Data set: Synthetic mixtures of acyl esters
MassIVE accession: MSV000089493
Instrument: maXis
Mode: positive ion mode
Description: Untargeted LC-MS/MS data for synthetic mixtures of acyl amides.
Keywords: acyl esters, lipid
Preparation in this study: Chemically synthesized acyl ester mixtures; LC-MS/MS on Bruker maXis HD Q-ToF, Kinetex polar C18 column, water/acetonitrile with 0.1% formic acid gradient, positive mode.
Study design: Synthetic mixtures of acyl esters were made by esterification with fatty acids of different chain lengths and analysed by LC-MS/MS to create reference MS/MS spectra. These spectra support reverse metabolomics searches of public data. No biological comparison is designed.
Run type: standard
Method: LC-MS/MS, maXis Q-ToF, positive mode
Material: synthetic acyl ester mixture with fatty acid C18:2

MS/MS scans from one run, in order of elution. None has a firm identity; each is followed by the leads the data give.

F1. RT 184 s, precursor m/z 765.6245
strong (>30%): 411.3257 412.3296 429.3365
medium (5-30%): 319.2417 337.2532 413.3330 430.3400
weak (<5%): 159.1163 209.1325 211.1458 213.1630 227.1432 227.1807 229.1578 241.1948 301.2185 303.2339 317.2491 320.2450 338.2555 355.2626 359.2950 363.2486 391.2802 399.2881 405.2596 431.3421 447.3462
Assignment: Best ion formula, uncertain: C46H85O8+.
Assigned peaks: m/z 319.2417 C24H31+; m/z 337.2532 C24H33O+; m/z 411.3257 C28H43O2+

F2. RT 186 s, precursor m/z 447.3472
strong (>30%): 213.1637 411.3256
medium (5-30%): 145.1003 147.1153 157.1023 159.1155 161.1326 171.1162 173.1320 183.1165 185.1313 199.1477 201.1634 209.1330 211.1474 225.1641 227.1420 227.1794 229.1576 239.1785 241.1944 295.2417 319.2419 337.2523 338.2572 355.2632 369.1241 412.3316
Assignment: [M+H-H2O]+ of C28H48O5; a weak lead is CC(C)COC(=O)CCC(C)C1CCC2C3C(O)CC4CC(O)CCC4(C)C3CC(O)C12C or something close to it. Likely class: Steroids and steroid derivatives.
Assigned peaks: m/z 171.1162 C13H15+; m/z 173.1320 C13H17+; m/z 183.1165 C14H15+; m/z 185.1313 C14H17+; m/z 199.1477 C15H19+; m/z 201.1634 C15H21+; m/z 209.1330 C16H17+; m/z 211.1474 C16H19+; m/z 213.1637 C16H21+; m/z 225.1641 C17H21+; m/z 227.1420 C16H19O+; m/z 227.1794 C17H23+; m/z 229.1576 C16H21O+; m/z 239.1785 C18H23+; m/z 241.1944 C18H25+; m/z 411.3256 C28H43O2+ (loss of 2 H2O)
Possible structures for C28H48O5 [M+H-H2O]+ (probability): CC(CCC(=O)OC(C)(C)C)C1CCC2C3C(O)CC4CC(O)CCC4(C)C3CC(O)C12C, p=5%; CC(C)COC(=O)CCC(C)C1CCC2C3C(O)CC4CC(O)CCC4(C)C3CC(O)C12C, p=5%; other, p=90%

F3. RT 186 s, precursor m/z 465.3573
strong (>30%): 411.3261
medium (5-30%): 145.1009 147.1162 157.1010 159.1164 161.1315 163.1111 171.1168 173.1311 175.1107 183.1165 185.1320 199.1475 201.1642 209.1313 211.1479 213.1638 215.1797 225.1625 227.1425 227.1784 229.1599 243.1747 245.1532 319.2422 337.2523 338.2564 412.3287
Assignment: Ion C28H49O5+, likely [M+H]+ of C28H48O5; structure open. Likely class: Steroids and steroid derivatives.
Assigned peaks: m/z 157.1010 C12H13+; m/z 171.1168 C13H15+; m/z 175.1107 C12H15O+; m/z 183.1165 C14H15+; m/z 185.1320 C14H17+; m/z 199.1475 C15H19+; m/z 201.1642 C15H21+; m/z 209.1313 C16H17+; m/z 211.1479 C16H19+; m/z 213.1638 C16H21+; m/z 215.1797 C16H23+; m/z 225.1625 C17H21+; m/z 227.1425 C16H19O+; m/z 227.1784 C17H23+; m/z 243.1747 C17H23O+; m/z 245.1532 C16H21O2+; m/z 411.3261 C28H43O2+ (loss of 3 H2O)
Possible structures for C28H48O5 [M+H]+ (probability): CCCCOC(=O)CCC(C)C1CCC2C3C(O)CC4CC(O)CCC4(C)C3CC(O)C12C, p=19%; CC(C)COC(=O)CCC(C)C1CCC2C3C(O)CC4CC(O)CCC4(C)C3CC(O)C12C, p=15%; CC(CCC(=O)OC(C)(C)C)C1CCC2C3C(O)CC4CC(O)CCC4(C)C3CC(O)C12C, p=6%; other, p=60%

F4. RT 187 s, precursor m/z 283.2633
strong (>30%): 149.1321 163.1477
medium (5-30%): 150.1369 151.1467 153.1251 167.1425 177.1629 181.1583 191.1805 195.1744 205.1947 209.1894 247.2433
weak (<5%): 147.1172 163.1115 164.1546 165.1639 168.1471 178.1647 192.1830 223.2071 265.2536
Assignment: Ion C18H35O2+, likely [M+H]+ of C18H34O2; structure open.

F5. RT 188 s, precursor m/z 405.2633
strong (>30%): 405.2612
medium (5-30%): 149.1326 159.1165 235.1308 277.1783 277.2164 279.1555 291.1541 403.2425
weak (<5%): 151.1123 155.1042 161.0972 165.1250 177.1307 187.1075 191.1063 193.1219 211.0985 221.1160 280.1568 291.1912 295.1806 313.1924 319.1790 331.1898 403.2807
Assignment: Best ion formula, uncertain: C24H37O5+.

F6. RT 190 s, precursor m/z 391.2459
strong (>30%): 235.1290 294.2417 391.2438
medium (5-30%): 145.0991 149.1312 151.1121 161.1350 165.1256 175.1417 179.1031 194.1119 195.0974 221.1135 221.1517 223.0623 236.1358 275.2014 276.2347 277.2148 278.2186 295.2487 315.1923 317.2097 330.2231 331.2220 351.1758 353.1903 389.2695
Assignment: Best ion formula, uncertain: C21H36NaO5+.

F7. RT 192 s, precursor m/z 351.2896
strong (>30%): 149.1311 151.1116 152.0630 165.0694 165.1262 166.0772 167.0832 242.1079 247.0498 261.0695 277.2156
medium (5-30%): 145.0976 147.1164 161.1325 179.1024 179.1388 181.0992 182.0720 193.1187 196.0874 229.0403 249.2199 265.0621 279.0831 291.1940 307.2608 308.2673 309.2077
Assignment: Best ion formula, uncertain: C22H39O3+.

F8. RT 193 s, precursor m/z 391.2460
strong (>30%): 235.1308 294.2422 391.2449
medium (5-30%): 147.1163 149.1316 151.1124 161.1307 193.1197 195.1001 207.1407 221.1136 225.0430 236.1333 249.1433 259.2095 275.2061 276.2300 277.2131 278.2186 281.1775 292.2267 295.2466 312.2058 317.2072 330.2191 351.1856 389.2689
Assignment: Best ion formula, uncertain: C21H36NaO5+.
Assigned peaks: m/z 193.1197 C10H18NaO2+ (loss of C11H18O3); m/z 221.1136 C11H18NaO3+ (loss of C10H18O2); m/z 235.1308 C12H20NaO3+ (loss of C9H16O2); m/z 317.2072 C18H30NaO3+ (loss of C3H6O2); m/z 391.2449 C21H36NaO5+ (precursor)

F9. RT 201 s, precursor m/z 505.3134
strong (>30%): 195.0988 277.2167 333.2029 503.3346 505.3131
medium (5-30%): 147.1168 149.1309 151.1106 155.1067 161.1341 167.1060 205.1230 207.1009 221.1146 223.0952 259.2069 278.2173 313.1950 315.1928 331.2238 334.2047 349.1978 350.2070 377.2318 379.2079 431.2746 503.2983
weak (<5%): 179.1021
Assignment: By mass alone: 155.1067 C9H15O2+. No confident formula. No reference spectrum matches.

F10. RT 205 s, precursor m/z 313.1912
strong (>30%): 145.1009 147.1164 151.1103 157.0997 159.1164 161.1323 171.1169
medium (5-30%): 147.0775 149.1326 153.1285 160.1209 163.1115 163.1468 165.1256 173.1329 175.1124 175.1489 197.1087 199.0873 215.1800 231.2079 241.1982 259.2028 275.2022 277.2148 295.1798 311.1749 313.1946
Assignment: Neutral losses: H2O to 295.1798. Formula candidates: C19H25N2O2+ (47% of fragment height). Top candidate: [M+H]+ of C19H24N2O2. Assuming C19H25N2O2+: main product ions: 295.1798 C19H23N2O+, 215.1800 C16H23+, 175.1124 C12H15O+, 173.1329 C13H17+, 171.1169 C13H15+. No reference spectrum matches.

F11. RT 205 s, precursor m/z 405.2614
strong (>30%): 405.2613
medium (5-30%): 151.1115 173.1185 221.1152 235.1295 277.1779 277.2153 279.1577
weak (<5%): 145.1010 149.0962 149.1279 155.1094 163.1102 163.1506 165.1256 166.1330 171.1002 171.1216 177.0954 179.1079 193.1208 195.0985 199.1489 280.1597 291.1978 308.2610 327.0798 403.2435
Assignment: Best ion formula, uncertain: C22H38NaO5+.
Assigned peaks: m/z 149.0962 C10H13O+; m/z 195.0985 C9H16NaO3+; m/z 221.1152 C11H18NaO3+ (loss of C11H20O2); m/z 235.1295 C12H20NaO3+ (loss of C10H18O2); m/z 277.1779 C15H26NaO3+ (loss of C7H12O2); m/z 279.1577 C16H23O4+ (loss of C6H15NaO); m/z 405.2613 C22H38NaO5+ (precursor)
Possible structures for C22H38O5 [M+Na]+ (probability): Unoprostone, CCCCCCCC(=O)CCC1C(O)CC(O)C1CC=CCCCC(=O)O, p=10%; other, p=90%

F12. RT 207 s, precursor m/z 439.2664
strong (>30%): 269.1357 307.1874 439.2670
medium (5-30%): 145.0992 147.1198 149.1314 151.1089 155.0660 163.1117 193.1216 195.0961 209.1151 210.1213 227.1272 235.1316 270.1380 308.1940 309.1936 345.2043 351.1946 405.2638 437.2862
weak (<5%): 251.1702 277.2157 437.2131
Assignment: Ion C22H40NaO7+, likely [M+Na]+ of C22H40O7; structure open.
Assigned peaks: m/z 193.1216 C12H17O2+; m/z 209.1151 C10H18NaO3+; m/z 227.1272 C12H19O4+; m/z 235.1316 C14H19O3+; m/z 269.1357 C12H22NaO5+ (loss of C10H18O2); m/z 307.1874 C16H28NaO4+ (loss of C6H12O3); m/z 439.2670 C22H40NaO7+ (precursor)

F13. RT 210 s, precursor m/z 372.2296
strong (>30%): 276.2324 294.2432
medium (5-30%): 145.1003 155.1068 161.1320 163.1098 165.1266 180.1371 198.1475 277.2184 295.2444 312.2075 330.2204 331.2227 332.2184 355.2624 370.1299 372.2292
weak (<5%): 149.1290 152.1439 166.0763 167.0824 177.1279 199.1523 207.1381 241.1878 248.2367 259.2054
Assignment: By mass alone: 155.1068 C9H15O2+. Formula candidates: C19H35NO4P+ (49% of fragment height). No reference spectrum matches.

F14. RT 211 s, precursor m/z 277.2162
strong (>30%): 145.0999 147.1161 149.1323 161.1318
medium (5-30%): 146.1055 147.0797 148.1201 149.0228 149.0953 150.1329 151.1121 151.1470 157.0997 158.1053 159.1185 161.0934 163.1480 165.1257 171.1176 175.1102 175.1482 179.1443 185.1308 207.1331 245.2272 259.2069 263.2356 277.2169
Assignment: Best ion formula, uncertain: C18H29O2+. The call may need more than this one scan.
Assigned peaks: m/z 147.0797 C10H11O+ (loss of C8H18O); m/z 149.0953 C10H13O+ (loss of C8H16O); m/z 151.1470 C11H19+ (loss of C7H10O2)

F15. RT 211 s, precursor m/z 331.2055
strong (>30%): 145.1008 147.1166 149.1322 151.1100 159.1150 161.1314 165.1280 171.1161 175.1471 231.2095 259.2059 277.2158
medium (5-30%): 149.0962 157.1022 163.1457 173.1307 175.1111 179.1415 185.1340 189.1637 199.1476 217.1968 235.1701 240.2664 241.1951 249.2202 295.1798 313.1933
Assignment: Neutral losses: H2O to 313.1933. By mass alone: 171.1161 C13H15+, 149.0962 C10H13O+. No confident formula. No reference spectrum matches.

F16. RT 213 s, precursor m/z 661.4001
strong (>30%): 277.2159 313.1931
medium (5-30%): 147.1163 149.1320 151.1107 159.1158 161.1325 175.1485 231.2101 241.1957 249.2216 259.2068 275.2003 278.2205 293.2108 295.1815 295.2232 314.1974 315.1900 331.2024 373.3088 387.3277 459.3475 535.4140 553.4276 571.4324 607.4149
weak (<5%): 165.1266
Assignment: No confident formula. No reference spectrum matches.

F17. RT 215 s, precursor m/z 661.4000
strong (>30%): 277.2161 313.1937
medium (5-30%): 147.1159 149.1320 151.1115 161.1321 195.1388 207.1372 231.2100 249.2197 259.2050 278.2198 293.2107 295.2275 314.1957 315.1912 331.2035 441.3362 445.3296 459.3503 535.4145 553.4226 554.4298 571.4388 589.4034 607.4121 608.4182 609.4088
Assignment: No confident formula. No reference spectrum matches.

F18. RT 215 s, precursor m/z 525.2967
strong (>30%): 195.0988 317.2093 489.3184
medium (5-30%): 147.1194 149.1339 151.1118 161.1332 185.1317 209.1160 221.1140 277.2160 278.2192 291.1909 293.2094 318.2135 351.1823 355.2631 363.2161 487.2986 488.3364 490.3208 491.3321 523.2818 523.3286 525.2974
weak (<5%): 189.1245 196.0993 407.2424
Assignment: Neutral losses: HCl to 489.3184. No confident formula. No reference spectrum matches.

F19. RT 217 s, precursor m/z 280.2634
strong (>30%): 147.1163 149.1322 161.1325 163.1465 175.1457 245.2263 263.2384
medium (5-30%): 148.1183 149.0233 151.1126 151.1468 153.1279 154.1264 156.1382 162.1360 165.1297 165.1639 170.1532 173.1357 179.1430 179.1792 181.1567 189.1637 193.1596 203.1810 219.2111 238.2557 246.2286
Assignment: Composition C18H34NO+; not identified further.
